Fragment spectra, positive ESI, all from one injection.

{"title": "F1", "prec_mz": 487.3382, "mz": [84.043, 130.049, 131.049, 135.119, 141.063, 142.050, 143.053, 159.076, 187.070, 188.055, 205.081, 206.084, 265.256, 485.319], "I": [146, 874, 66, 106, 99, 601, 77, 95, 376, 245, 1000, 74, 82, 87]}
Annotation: C25H47N2O7+; most likely C25H46N2O7 as [M+H]+. No structure assigned. Class: Carboxylic acids and derivatives. Retention time: 356 s.
Possible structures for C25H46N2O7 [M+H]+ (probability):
  CCCCCCC(O)CCCCCCCCCCC(=O)NC(CCC(=O)NCC(=O)O)C(=O)O (in silico), p=0.17
  something else, p=0.83
Peak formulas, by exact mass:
  m/z 84.043 C4H6NO+
  m/z 130.049 C5H8NO3+
  m/z 131.049 C9H7O+
  m/z 142.050 C6H8NO3+
  m/z 159.076 C6H11N2O3+
  m/z 187.070 C7H11N2O4+
  m/z 188.055 C7H10NO5+
  m/z 205.081 C7H13N2O5+

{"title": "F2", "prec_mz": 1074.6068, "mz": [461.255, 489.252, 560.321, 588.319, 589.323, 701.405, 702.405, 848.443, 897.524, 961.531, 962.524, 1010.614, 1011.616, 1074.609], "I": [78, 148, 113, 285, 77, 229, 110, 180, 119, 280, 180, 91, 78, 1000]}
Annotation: C56H84N9O10S+; most likely C56H83N9O10S as [M+H]+. No structure assigned. This scan alone may not settle the call. Retention time: 361 s.
Possible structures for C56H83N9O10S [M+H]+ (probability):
  CCC(C)C1N=C(O)C(CC(C)C)N=C(O)C(CC[S+](C)[O-])N=C(O)C(C(C)CC)N=C(O)C(C(C)C)N=C(O)C(Cc2ccccc2)N=C(O)C(Cc2ccccc2)N=C(O)C2CCCN2C(=O)C2CCCN2C1=O, p=0.36
  Cyclolinopeptide C, CCC(C)C1NC(=O)C(CC[S+](C)[O-])NC(=O)C(C(C)CC)NC(=O)C(C(C)C)NC(=O)C(Cc2ccccc2)NC(=O)C(Cc2ccccc2)NC(=O)C2CCCN2C(=O)C2CCCN2C(=O)C(C(C)CC)NC1=O, p=0.07
  something else, p=0.57
Peak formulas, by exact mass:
  m/z 1011.616 C56H83N8O9+ loss of HNOS
  m/z 1074.609 C56H84N9O10S+ (precursor)

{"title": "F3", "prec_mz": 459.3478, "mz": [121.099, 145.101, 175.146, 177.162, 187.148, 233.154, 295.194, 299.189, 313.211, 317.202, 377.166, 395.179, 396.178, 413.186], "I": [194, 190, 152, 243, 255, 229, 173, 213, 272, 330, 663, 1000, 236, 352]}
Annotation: C29H47O4+; most likely C29H46O4 as [M+H]+. No structure assigned. Some main peaks are unassigned, so the spectrum may be mixed. Retention time: 365 s.

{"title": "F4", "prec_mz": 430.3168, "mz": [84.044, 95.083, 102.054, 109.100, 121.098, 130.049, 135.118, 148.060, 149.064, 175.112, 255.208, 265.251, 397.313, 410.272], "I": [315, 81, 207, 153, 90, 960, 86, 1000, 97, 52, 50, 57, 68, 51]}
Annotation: Tentatively 2-(12-hydroxyoctadecanoylamino)pentanedioic acid, CCCCCCC(O)CCCCCCCCCCC(=O)NC(CCC(=O)O)C(=O)O or a related isomer (C23H43NO6, [M+H]+). Class: Carboxylic acids and derivatives. Retention time: 373 s.
Possible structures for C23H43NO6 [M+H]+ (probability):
  2-(12-hydroxyoctadecanoylamino)pentanedioic acid, CCCCCCC(O)CCCCCCCCCCC(=O)NC(CCC(=O)O)C(=O)O, p=0.33
  3-hydroxyoctadecanoyl glutamic acid, CCCCCCCCCCCCCCCC(O)CC(=O)NC(CCC(=O)O)C(=O)O (in silico), p=0.06
  something else, p=0.61
Peak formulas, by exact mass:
  m/z 84.044 C4H6NO+
  m/z 102.054 C4H8NO2+
  m/z 109.100 C8H13+
  m/z 130.049 C5H8NO3+
  m/z 148.060 C5H10NO4+
  m/z 265.251 C18H33O+ loss of C5H11NO5

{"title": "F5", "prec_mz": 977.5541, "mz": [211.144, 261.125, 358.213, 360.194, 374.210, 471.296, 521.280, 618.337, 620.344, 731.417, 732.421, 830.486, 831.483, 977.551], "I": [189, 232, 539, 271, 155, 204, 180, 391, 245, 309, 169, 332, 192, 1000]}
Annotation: Tentatively Cyclolinopeptide E, CCC(C)C1NC(=O)C(Cc2ccccc2)NC(=O)C(C(C)CC)NC(=O)C2CCCN2C(=O)C(Cc2ccccc2)NC(=O)C(C(C)C)NC(=O)C(C(C)CC)NC(=O)C(CC[S+](C)[O-])NC1=O or a related isomer (C51H76N8O9S, [M+H]+). Class: Carboxylic acids and derivatives. Retention time: 376 s.
Possible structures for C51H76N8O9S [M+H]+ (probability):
  CCC(C)C1N=C(O)C(Cc2ccccc2)N=C(O)C(CC(C)C)N=C(O)C2CCCN2C(=O)C(Cc2ccccc2)N=C(O)C(C(C)C)N=C(O)C(CC(C)C)N=C(O)C(CC[S+](C)[O-])N=C1O, p=0.30
  Cyclolinopeptide E, CCC(C)C1NC(=O)C(Cc2ccccc2)NC(=O)C(C(C)CC)NC(=O)C2CCCN2C(=O)C(Cc2ccccc2)NC(=O)C(C(C)C)NC(=O)C(C(C)CC)NC(=O)C(CC[S+](C)[O-])NC1=O, p=0.10
  something else, p=0.60

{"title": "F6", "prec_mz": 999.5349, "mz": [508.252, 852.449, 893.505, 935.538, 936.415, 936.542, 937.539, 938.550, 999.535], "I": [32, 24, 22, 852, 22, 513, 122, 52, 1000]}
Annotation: C51H76N8NaO9S+; most likely C51H76N8O9S as [M+Na]+. No structure assigned. Class: Carboxylic acids and derivatives. Retention time: 376 s.
Possible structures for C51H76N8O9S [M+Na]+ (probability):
  CCC(C)C1N=C(O)C(Cc2ccccc2)N=C(O)C(CC(C)C)N=C(O)C2CCCN2C(=O)C(Cc2ccccc2)N=C(O)C(C(C)C)N=C(O)C(CC(C)C)N=C(O)C(CC[S+](C)[O-])N=C1O, p=0.43
  Cyclolinopeptide E, CCC(C)C1NC(=O)C(Cc2ccccc2)NC(=O)C(C(C)CC)NC(=O)C2CCCN2C(=O)C(Cc2ccccc2)NC(=O)C(C(C)C)NC(=O)C(C(C)CC)NC(=O)C(CC[S+](C)[O-])NC1=O, p=0.10
  something else, p=0.47

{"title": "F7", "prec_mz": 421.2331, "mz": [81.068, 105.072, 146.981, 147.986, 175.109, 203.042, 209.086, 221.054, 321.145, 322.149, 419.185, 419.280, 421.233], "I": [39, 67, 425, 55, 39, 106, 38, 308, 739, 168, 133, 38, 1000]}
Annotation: C18H39NaO7P+; most likely C18H39O7P as [M+Na]+. No structure assigned. Retention time: 402 s.

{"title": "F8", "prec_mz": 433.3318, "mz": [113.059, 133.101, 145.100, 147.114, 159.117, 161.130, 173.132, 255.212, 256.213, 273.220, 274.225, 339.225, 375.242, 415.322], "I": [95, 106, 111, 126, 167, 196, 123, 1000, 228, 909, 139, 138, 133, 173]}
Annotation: Ion formula C27H45O4+; adduct and structure open. This scan alone may not settle the call. Retention time: 421 s.

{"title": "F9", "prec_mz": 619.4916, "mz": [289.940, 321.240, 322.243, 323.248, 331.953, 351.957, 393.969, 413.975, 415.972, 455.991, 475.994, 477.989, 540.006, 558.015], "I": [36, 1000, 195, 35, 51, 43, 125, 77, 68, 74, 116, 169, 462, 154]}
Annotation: Ion formula C36H68NaO6+; adduct and structure open. Some main peaks are unassigned, so the spectrum may be mixed. Retention time: 436 s.

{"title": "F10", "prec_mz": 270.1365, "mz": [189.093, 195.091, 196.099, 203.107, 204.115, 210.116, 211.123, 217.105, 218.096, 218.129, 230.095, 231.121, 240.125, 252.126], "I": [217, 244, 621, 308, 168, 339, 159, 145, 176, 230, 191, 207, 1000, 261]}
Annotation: Formula candidates: C13H21ClN3O+ (score 0.57, explains 59%). If right, neutral C13H20ClN3O, [M+H]+. Under C13H21ClN3O+: fragment formulas: 252.126 C13H19ClN3+, 240.125 C12H19ClN3+, 204.115 C10H19ClNO+, 195.091 C12H16Cl+. Neutral losses: CH2O to 240.125. Retention time: 473 s.

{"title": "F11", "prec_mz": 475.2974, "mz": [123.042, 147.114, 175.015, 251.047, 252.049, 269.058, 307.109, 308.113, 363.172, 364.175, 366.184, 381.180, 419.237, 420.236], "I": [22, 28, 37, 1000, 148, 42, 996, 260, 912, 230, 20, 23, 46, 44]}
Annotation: C28H44O4P+; most likely C28H43O4P as [M+H]+. No structure assigned. Retention time: 479 s.
Possible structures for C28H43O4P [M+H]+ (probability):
  bis(2,4-ditert-butylphenyl) hydrogen phosphate, CC(C)(C)c1ccc(OP(=O)(O)Oc2ccc(C(C)(C)C)cc2C(C)(C)C)c(C(C)(C)C)c1, p=0.30
  bis(2,6-ditert-butylphenyl) hydrogen phosphate, CC(C)(C)c1cccc(C(C)(C)C)c1OP(=O)(O)Oc1c(C(C)(C)C)cccc1C(C)(C)C, p=0.07
  CC(C)(C)CC(C)(C)c1ccc(OP(=O)(O)Oc2ccc(C(C)(C)CC(C)(C)C)cc2)cc1, p=0.04
  bis(3,5-ditert-butylphenyl) hydrogen phosphate, CC(C)(C)c1cc(OP(=O)(O)Oc2cc(C(C)(C)C)cc(C(C)(C)C)c2)cc(C(C)(C)C)c1, p=0.03
  something else, p=0.56
Peak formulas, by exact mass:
  m/z 307.109 C16H20O4P+ loss of C12H24
  m/z 363.172 C20H28O4P+ loss of C8H16

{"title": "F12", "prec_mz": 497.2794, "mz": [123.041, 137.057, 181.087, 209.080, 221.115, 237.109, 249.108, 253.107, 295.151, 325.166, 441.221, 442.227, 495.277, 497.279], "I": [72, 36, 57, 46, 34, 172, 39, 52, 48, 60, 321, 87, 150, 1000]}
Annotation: Tentative composition C24H41N4O5S+. This scan alone may not settle the call. Retention time: 481 s.
Peak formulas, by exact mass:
  m/z 221.115 C13H17O3+
  m/z 295.151 C16H23O5+
  m/z 325.166 C15H25N4O2S+ loss of C9H16O3

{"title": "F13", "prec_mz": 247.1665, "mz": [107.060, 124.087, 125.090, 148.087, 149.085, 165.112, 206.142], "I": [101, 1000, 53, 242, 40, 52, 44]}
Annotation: Tentative composition C12H19N6+. Retention time: 537 s.
Peak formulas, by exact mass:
  m/z 107.060 C6H7N2+ loss of C6H12N4
  m/z 124.087 C6H10N3+ loss of C6H9N3
  m/z 148.087 C8H10N3+ loss of C4H9N3
  m/z 165.112 C8H13N4+ loss of C4H6N2

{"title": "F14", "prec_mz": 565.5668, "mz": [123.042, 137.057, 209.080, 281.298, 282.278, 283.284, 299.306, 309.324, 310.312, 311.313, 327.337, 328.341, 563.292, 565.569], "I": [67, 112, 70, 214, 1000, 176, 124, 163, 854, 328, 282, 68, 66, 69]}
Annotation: [M+H]+ of C36H72N2O2; probably N-[2-(hexadecanoylamino)ethyl]octadecanamide, CCCCCCCCCCCCCCCCCC(=O)NCCNC(=O)CCCCCCCCCCCCCCC or a near isomer. Retention time: 543 s.

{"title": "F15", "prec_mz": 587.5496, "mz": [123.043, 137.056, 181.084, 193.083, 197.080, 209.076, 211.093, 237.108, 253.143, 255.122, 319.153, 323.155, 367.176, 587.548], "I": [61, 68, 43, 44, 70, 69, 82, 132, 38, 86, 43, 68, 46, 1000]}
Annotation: Tentative composition C36H72N2NaO2+. Another ion of the same compound would help confirm this. Retention time: 544 s.

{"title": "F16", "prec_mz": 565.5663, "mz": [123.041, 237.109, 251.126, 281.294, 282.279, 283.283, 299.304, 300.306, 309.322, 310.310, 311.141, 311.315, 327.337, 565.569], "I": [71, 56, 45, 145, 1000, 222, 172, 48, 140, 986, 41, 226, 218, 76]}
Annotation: [M+H]+ of C36H72N2O2; probably N-[2-(hexadecanoylamino)ethyl]octadecanamide, CCCCCCCCCCCCCCCCCC(=O)NCCNC(=O)CCCCCCCCCCCCCCC or a near isomer. Retention time: 555 s.
Possible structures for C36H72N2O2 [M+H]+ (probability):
  N-[2-(hexadecanoylamino)ethyl]octadecanamide, CCCCCCCCCCCCCCCCCC(=O)NCCNC(=O)CCCCCCCCCCCCCCC, p=0.72
  something else, p=0.28
Peak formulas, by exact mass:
  m/z 281.294 C18H37N2+
  m/z 282.279 C18H36NO+
  m/z 299.304 C18H39N2O+
  m/z 309.322 C20H41N2+
  m/z 310.310 C20H40NO+
  m/z 327.337 C20H43N2O+
  m/z 565.569 C36H73N2O2+ (precursor)

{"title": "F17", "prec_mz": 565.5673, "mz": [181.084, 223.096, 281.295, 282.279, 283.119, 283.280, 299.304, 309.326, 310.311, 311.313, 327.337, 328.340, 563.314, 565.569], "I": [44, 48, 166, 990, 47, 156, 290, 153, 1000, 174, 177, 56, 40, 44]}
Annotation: Ion formula C36H73N2O2+; adduct and structure open. Retention time: 556 s.
Peak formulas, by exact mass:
  m/z 281.295 C18H37N2+
  m/z 282.279 C18H36NO+
  m/z 299.304 C18H39N2O+
  m/z 309.326 C20H41N2+
  m/z 327.337 C20H43N2O+
  m/z 565.569 C36H73N2O2+ (precursor)

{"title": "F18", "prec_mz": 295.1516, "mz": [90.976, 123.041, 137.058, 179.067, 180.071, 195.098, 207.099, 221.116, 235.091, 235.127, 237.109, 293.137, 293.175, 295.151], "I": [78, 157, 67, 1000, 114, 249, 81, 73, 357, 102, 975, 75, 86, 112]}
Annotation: Tentative composition C14H24NaO5+. Retention time: 594 s.
Possible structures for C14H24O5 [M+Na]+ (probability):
  1,2-bis[(4S)-2,2-dimethyl-1,3-dioxolan-4-yl]but-3-en-2-ol, C=CC(O)(CC1COC(C)(C)O1)C1COC(C)(C)O1, p=0.16
  something else, p=0.84
Peak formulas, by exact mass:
  m/z 123.041 C5H8NaO2+ loss of C9H16O3
  m/z 179.067 C8H12NaO3+ loss of C6H12O2
  m/z 195.098 C9H16NaO3+ loss of C5H8O2
  m/z 221.116 C13H17O3+ loss of CH7NaO2
  m/z 235.091 C11H16NaO4+ loss of C3H8O
  m/z 295.151 C14H24NaO5+ (precursor)

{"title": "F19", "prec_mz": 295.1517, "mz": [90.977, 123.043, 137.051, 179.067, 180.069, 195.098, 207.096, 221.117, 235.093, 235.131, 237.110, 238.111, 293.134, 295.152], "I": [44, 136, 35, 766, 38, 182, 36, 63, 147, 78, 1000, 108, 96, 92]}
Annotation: Tentative composition C14H24NaO5+. Retention time: 628 s.
Possible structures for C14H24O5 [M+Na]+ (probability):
  1,2-bis[(4S)-2,2-dimethyl-1,3-dioxolan-4-yl]but-3-en-2-ol, C=CC(O)(CC1COC(C)(C)O1)C1COC(C)(C)O1, p=0.16
  something else, p=0.84
Peak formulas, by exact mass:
  m/z 123.043 C7H7O2+ loss of C7H17NaO3
  m/z 179.067 C8H12NaO3+ loss of C6H12O2
  m/z 195.098 C9H16NaO3+ loss of C5H8O2
  m/z 221.117 C13H17O3+ loss of CH7NaO2
  m/z 235.093 C11H16NaO4+ loss of C3H8O
  m/z 235.131 C14H19O3+ loss of H5NaO2
  m/z 295.152 C14H24NaO5+ (precursor)

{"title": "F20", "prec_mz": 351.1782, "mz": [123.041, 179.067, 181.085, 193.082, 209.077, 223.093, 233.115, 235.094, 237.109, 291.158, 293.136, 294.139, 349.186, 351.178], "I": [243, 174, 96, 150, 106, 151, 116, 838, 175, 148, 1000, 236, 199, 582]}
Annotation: C17H28NaO6+; most likely C17H28O6 as [M+Na]+. No structure assigned. Retention time: 632 s.
Peak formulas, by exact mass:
  m/z 123.041 C5H8NaO2+
  m/z 179.067 C8H12NaO3+ loss of C9H16O3
  m/z 181.085 C10H13O3+ loss of C7H15NaO3
  m/z 193.082 C9H14NaO3+ loss of C8H14O3
  m/z 209.077 C9H14NaO4+ loss of C8H14O2
  m/z 223.093 C10H16NaO4+ loss of C7H12O2
  m/z 235.094 C11H16NaO4+ loss of C6H12O2
  m/z 291.158 C17H23O4+ loss of H5NaO2
  m/z 351.178 C17H28NaO6+ (precursor)

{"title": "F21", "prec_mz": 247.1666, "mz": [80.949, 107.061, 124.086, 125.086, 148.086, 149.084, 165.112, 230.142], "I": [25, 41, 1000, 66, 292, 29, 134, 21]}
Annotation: Tentative composition C12H19N6+. Retention time: 632 s.
Peak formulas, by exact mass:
  m/z 107.061 C6H7N2+ loss of C6H12N4
  m/z 124.086 C6H10N3+ loss of C6H9N3
  m/z 148.086 C8H10N3+ loss of C4H9N3
  m/z 165.112 C8H13N4+ loss of C4H6N2

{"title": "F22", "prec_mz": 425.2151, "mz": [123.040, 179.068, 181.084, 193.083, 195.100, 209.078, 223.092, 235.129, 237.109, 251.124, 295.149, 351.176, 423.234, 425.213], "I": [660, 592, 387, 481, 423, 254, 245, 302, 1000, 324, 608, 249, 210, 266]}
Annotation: C20H34NaO8+; most likely C20H34O8 as [M+Na]+. No structure assigned. Retention time: 635 s.
Peak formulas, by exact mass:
  m/z 123.040 C5H8NaO2+
  m/z 193.083 C9H14NaO3+
  m/z 209.078 C9H14NaO4+
  m/z 223.092 C10H16NaO4+
  m/z 235.129 C12H20NaO3+ loss of C8H14O5
  m/z 295.149 C14H24NaO5+ loss of C6H10O3
  m/z 425.213 C20H34NaO8+ (precursor)

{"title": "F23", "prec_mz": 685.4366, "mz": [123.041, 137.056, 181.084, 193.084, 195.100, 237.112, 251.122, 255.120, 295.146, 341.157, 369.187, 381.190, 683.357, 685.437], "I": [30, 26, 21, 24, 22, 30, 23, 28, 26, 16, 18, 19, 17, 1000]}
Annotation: Tentative composition C42H63NaO4P+. Another ion of the same compound would help confirm this. Retention time: 656 s.

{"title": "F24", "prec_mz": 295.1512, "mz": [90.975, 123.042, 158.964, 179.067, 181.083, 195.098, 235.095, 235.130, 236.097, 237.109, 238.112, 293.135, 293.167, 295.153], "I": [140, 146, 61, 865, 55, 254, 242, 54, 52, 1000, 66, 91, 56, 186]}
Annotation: Tentative composition C14H24NaO5+. Retention time: 660 s.
Possible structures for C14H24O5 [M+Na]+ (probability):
  1,2-bis[(4S)-2,2-dimethyl-1,3-dioxolan-4-yl]but-3-en-2-ol, C=CC(O)(CC1COC(C)(C)O1)C1COC(C)(C)O1, p=0.16
  something else, p=0.84
Peak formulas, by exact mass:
  m/z 123.042 C5H8NaO2+ loss of C9H16O3
  m/z 179.067 C8H12NaO3+ loss of C6H12O2
  m/z 181.083 C8H14NaO3+ loss of C6H10O2
  m/z 195.098 C9H16NaO3+ loss of C5H8O2
  m/z 295.153 C14H24NaO5+ (precursor)

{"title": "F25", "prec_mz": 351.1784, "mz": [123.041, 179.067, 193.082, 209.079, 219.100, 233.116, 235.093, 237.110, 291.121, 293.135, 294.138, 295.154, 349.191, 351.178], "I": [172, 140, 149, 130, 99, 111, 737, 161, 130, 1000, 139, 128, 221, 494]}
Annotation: C17H28NaO6+; most likely C17H28O6 as [M+Na]+. No structure assigned. Retention time: 663 s.
Peak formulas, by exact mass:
  m/z 123.041 C5H8NaO2+
  m/z 179.067 C8H12NaO3+ loss of C9H16O3
  m/z 193.082 C9H14NaO3+ loss of C8H14O3
  m/z 233.116 C14H17O3+ loss of C3H11NaO3
  m/z 235.093 C11H16NaO4+ loss of C6H12O2
  m/z 291.121 C14H20NaO5+ loss of C3H8O
  m/z 295.154 C16H23O5+ loss of CH5NaO
  m/z 351.178 C17H28NaO6+ (precursor)

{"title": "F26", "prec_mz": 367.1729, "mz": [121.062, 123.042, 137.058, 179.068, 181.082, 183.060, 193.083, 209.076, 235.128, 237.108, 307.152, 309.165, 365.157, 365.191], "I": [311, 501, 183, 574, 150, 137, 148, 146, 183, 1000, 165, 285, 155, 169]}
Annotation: C17H28NaO7+; most likely C17H28O7 as [M+Na]+. No structure assigned. This scan alone may not settle the call. Retention time: 664 s.
Peak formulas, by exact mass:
  m/z 121.062 C6H10NaO+
  m/z 123.042 C5H8NaO2+
  m/z 181.082 C8H14NaO3+ loss of C9H14O4
  m/z 193.083 C9H14NaO3+ loss of C8H14O4
  m/z 209.076 C9H14NaO4+ loss of C8H14O3
  m/z 235.128 C12H20NaO3+ loss of C5H8O4
  m/z 237.108 C11H18NaO4+ loss of C6H10O3
  m/z 309.165 C15H26NaO5+ loss of C2H2O2

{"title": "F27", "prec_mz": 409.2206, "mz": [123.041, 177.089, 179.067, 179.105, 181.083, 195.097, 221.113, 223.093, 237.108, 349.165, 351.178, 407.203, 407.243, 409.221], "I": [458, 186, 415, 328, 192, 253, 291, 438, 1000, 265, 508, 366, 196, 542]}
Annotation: Tentatively CN(c1ccc(C=CCC(NC(=O)C2CCCCC2)C(=O)O)cc1)c1ncccn1 (C23H28N4O3, [M+H]+). This scan alone may not settle the call. Retention time: 676 s.
Possible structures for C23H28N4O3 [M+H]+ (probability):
  CN(c1ccc(C=CCC(NC(=O)C2CCCCC2)C(=O)O)cc1)c1ncccn1, p=0.52
  something else, p=0.48
Peak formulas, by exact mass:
  m/z 177.089 C11H13O2+
  m/z 179.105 C11H15O2+
  m/z 349.165 C20H21N4O2+ loss of C3H8O
  m/z 351.178 C20H23N4O2+ loss of C3H6O
  m/z 409.221 C23H29N4O3+ (precursor)

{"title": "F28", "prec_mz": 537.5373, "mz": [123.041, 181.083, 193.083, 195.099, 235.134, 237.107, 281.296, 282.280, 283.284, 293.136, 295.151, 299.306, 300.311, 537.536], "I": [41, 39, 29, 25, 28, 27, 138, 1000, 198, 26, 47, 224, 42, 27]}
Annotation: Tentative composition C34H69N2O2+. This scan alone may not settle the call. Retention time: 676 s.

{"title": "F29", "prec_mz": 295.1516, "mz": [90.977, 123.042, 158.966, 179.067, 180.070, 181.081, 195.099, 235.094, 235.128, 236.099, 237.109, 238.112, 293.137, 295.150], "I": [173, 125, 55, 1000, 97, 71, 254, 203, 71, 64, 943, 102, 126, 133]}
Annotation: Tentative composition C14H24NaO5+. Retention time: 692 s.
Possible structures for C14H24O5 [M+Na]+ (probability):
  1,2-bis[(4S)-2,2-dimethyl-1,3-dioxolan-4-yl]but-3-en-2-ol, C=CC(O)(CC1COC(C)(C)O1)C1COC(C)(C)O1, p=0.16
  something else, p=0.84
Peak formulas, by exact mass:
  m/z 123.042 C5H8NaO2+ loss of C9H16O3
  m/z 179.067 C8H12NaO3+ loss of C6H12O2
  m/z 235.094 C11H16NaO4+ loss of C3H8O
  m/z 235.128 C12H20NaO3+ loss of C2H4O2
  m/z 295.150 C14H24NaO5+ (precursor)

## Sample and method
Organism: Ceratotherium simum simum
MS platform: maXis
Study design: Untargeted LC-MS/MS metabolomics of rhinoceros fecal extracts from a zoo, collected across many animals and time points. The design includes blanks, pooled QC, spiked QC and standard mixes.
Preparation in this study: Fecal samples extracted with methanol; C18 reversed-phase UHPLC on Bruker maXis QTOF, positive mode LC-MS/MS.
Extract: methanol
Material: feces
Method: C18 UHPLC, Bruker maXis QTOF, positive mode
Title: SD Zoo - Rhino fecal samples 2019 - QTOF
